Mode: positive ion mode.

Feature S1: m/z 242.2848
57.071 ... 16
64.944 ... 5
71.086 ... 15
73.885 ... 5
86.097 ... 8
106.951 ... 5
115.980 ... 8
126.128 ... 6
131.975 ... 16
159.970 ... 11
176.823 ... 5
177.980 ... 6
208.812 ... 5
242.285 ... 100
Composition C16H36N+; not identified further. tR 281 s.

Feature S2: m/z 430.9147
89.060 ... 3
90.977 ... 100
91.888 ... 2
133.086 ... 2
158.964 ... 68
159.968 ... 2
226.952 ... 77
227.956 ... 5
Probably not a sample metabolite as such: salt cluster ion, C6H6O12Na7+. (p = 0.84). tR 305 s.

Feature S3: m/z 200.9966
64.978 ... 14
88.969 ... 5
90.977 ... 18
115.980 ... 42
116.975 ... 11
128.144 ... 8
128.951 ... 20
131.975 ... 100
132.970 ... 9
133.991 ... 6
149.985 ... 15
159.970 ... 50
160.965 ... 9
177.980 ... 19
Likely inorganic or metal-containing ion. (p = 0.80). tR 310 s.

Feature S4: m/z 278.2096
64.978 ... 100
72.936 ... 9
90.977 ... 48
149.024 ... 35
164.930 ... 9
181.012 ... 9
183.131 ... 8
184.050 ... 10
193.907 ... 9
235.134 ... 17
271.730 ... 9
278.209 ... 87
Composition C15H29NNaO2+; not identified further. This ion alone may not settle the call. Some main peaks are unassigned, so the spectrum may be mixed. tR 282 s.

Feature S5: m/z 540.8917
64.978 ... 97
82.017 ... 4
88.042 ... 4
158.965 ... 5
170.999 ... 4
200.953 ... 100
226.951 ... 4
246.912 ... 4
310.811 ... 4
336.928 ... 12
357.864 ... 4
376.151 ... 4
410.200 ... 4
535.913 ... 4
Likely inorganic or metal-containing ion. (p = 0.80). tR 286 s.

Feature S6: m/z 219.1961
55.055 ... 19 (C4H7+ (C8H20O3 lost))
57.034 ... 18 (C3H5O+ (C9H22O2 lost))
57.070 ... 38 (C4H9+ (C8H18O3 lost))
62.041 ... 7
65.935 ... 6
82.945 ... 18
89.060 ... 72
90.977 ... 100
101.096 ... 11 (C6H13O+ (C6H14O2 lost))
105.034 ... 26
107.071 ... 15 (C4H11O3+ (C8H16 lost))
145.123 ... 8 (C8H17O2+ (C4H10O lost))
163.076 ... 16
192.064 ... 7
Ion C12H27O3+, likely [M+H]+ of C12H26O3; structure open. Likely class: Organooxygen compounds. (p = 0.86). tR 298 s.
Chance of each structure for C12H26O3 [M+H]+: 1-[2-(2-butoxyethoxy)ethoxy]butane, CCCCOCCOCCOCCCC: 52%; something else: 48%

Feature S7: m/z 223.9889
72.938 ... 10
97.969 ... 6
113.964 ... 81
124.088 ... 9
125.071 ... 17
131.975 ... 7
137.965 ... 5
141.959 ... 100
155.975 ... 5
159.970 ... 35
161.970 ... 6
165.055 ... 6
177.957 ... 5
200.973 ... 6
Likely inorganic or metal-containing ion. (p = 0.80). tR 304 s.

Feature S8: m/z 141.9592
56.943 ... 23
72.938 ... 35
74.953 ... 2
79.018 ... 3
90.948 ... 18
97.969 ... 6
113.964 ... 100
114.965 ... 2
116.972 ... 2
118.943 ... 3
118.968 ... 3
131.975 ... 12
Likely inorganic or metal-containing ion. (p = 0.80). tR 310 s.

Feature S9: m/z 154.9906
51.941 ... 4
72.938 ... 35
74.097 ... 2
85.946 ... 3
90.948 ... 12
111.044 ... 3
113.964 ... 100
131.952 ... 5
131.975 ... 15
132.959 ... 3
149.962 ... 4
Likely inorganic or metal-containing ion. (p = 0.80). tR 300 s.

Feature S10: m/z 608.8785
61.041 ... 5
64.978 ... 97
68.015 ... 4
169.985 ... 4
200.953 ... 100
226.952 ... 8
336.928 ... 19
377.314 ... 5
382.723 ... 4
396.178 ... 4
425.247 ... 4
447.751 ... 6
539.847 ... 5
Likely inorganic or metal-containing ion. (p = 0.80). tR 280 s.

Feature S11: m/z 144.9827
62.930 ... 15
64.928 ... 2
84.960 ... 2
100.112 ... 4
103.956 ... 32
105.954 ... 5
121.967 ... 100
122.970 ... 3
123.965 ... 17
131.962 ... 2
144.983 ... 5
Likely inorganic or metal-containing ion. (p = 0.80). tR 302 s.

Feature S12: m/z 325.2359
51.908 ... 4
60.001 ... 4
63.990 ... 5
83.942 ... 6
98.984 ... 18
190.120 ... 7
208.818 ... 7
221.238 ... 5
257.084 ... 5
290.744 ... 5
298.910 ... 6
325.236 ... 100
Ion formula probably C17H34NaO4+. A better scan would help confirm this. tR 313 s.

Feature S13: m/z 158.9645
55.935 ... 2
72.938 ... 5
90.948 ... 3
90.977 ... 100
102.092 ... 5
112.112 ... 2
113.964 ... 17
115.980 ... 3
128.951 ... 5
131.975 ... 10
Likely inorganic or metal-containing ion. (p = 0.80). tR 314 s.

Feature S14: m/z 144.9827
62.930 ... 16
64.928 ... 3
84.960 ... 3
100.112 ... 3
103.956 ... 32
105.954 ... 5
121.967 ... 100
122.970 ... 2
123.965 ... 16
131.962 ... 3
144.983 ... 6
Likely inorganic or metal-containing ion. (p = 0.80). tR 281 s.

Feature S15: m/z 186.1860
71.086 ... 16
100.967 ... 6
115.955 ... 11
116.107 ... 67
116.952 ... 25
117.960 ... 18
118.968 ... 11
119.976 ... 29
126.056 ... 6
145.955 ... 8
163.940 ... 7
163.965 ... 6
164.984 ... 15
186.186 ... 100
Ion C11H24NO+, likely [M+H]+ of C11H23NO; structure open. tR 289 s.

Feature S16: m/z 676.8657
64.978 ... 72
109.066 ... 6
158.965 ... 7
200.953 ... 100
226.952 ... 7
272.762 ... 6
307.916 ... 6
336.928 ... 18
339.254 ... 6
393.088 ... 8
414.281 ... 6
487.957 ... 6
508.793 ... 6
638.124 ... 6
Likely inorganic or metal-containing ion. (p = 0.80). tR 314 s.

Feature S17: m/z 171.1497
72.045 ... 38 (C3H6NO+ (C6H13N lost))
83.086 ... 12 (C6H11+ (C3H8N2O lost))
88.953 ... 20
89.071 ... 74 (C3H9N2O+ (C6H10 lost))
100.112 ... 21 (C6H14N+ (C3H5NO lost))
122.020 ... 10
125.128 ... 10
130.967 ... 16
132.004 ... 11
148.028 ... 9
148.978 ... 29
149.941 ... 13
150.015 ... 30
171.150 ... 100 (C9H19N2O+ precursor)
Tentatively 3-Cyclohexyl-1,1-dimethylurea, CN(C)C(=O)NC1CCCCC1 or a related isomer (C9H18N2O, [M+H]+). (p = 0.61). tR 310 s.
Chance of each structure for C9H18N2O [M+H]+: 3-Cyclohexyl-1,1-dimethylurea, CN(C)C(=O)NC1CCCCC1: 48%; something else: 52%

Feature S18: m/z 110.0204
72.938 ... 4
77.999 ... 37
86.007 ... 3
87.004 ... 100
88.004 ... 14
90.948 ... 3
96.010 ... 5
Probably not a sample metabolite as such: magnesium adduct ion, MgC2H4N3O+. A better scan would help confirm this. (p = 0.89). tR 281 s.

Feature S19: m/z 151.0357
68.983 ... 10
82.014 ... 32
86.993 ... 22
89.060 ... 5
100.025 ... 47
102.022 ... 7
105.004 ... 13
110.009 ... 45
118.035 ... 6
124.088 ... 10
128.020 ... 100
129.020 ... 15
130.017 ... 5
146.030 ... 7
Probably not a sample metabolite as such: magnesium adduct ion, MgC5H7N2O2+. (p = 0.79). tR 304 s.

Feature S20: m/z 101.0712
56.965 ... 13
59.061 ... 100 (C2H7N2+ (C2H2O lost))
60.045 ... 31 (C2H6NO+ (C2H3N lost))
61.040 ... 3
70.013 ... 5
74.097 ... 3
79.018 ... 8
101.071 ... 5 (C4H9N2O+ precursor)
Ion formula probably C4H9N2O+. (p = 0.88). tR 284 s.

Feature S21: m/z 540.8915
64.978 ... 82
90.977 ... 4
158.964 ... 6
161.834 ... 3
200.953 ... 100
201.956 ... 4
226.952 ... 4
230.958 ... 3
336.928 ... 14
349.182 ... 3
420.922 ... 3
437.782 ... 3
Likely inorganic or metal-containing ion. (p = 0.80). tR 307 s.

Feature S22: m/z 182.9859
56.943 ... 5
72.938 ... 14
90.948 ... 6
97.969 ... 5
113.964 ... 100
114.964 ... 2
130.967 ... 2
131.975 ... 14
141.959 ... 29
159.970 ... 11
Likely inorganic or metal-containing ion. (p = 0.80). tR 295 s.

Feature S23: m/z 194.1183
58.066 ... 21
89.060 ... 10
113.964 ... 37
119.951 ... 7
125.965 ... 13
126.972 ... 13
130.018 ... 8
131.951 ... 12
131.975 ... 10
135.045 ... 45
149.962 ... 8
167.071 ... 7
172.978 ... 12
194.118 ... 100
Composition C11H16NO2+; not identified further. A better scan would help confirm this. tR 309 s.

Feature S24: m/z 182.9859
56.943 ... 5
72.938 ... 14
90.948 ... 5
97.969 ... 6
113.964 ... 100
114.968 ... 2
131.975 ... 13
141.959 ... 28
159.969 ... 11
Likely inorganic or metal-containing ion. (p = 0.80). tR 316 s.

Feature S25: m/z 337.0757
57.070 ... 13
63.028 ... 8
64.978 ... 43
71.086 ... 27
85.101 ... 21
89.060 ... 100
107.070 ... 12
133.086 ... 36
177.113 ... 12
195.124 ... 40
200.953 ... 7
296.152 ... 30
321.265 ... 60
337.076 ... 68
Fragments with one fitting formula: 107.070 C4H11O3+, 89.060 C4H9O2+, 85.101 C6H13+, 71.086 C5H11+, 57.070 C4H9+. Formula: undetermined. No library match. tR 304 s.

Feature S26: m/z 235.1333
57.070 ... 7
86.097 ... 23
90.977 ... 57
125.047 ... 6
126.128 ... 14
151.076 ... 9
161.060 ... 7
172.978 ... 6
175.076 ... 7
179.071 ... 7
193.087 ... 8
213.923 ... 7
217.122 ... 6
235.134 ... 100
Losses from the precursor: H2O to 217.122, C3H6 to 193.087, C4H8 to 179.071. Fragments with one fitting formula: 126.128 C8H16N+, 86.097 C5H12N+, 57.070 C4H9+. Formula: undetermined. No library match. tR 285 s.

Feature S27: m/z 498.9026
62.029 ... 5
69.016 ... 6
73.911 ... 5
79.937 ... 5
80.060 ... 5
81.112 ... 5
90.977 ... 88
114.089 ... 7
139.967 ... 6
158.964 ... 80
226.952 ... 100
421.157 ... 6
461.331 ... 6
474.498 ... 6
Probably not a sample metabolite as such: salt cluster ion, C7H3O10F6Na6+. (p = 0.96). tR 316 s.

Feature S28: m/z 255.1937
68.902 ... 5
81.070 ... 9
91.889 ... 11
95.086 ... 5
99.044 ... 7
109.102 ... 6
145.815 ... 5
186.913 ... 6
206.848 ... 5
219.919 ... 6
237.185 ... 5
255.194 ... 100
Composition C13H28NaO3+; not identified further. This ion alone may not settle the call. tR 300 s.

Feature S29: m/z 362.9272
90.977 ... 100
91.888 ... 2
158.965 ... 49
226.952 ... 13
Probably not a sample metabolite as such: salt cluster ion, C5H5O10Na6+. (p = 0.94). tR 291 s.

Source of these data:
MS platform: Q Exactive
Run type: blank
Method: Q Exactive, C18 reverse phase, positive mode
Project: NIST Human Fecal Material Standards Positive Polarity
